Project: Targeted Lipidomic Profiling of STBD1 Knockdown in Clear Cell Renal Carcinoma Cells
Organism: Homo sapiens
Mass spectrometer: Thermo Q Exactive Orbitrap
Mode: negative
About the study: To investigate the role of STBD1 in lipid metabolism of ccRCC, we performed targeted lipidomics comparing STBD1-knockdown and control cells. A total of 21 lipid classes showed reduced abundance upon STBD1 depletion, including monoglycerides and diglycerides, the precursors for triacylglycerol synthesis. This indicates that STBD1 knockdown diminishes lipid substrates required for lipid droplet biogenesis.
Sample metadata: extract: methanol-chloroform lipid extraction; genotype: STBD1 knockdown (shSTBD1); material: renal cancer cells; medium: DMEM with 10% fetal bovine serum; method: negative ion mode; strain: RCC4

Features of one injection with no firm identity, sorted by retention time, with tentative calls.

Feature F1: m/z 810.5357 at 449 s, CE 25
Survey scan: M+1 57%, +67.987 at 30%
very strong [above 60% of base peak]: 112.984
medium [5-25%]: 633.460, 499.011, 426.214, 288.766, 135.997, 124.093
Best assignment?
Tentative composition C42H77NNaO12-. Another ion of the same compound would help confirm this.

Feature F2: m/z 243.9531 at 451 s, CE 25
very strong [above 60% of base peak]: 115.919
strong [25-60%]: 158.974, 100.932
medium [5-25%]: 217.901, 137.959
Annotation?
Reads as inorganic or metal-containing ion.

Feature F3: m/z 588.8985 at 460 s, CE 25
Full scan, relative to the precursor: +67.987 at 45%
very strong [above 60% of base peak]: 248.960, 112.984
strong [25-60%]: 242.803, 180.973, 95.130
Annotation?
Reads as inorganic or metal-containing ion.
